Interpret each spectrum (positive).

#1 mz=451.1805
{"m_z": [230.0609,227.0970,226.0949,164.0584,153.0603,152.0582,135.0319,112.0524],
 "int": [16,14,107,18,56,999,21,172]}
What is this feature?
[2M+H]+ of C8H11N5O3, probably Acyclovir, Nc1nc(O)c2ncn(COCCO)c2n1. Class: Imidazopyrimidines. This ion alone may not settle the call. RT = 0.4 min.
Assigned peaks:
226.0949 C8H12N5O3+
152.0582 C5H6N5O+ (*n1cnc2c(O)nc(N)nc21)

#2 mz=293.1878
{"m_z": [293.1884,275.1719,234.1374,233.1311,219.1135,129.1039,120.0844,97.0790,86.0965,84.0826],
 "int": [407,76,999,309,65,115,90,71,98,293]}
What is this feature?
By mass alone: 129.1039 C6H13N2O+, 86.0965 C5H12N+. Formula candidates: C16H25N2O3+ 0.25. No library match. RT = 2.5 min

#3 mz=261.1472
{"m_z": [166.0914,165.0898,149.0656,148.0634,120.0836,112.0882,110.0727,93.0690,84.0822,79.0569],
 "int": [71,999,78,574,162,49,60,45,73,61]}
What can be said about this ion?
Best ion formula, uncertain: C14H22NaO3+. This ion alone may not settle the call. RT = 2.7 min.
Assigned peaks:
165.0898 C8H14NaO2+ (loss of C6H8O)

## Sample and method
Source: Homo sapiens
Instrument: maXis
Preparation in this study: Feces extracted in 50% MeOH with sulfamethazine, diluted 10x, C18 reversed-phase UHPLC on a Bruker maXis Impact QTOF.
Method: C18 RP-UHPLC, Bruker maXis Impact
Extract: 50% methanol
Clinical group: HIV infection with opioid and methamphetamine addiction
Treatment: with buffer
Material: feces
Study: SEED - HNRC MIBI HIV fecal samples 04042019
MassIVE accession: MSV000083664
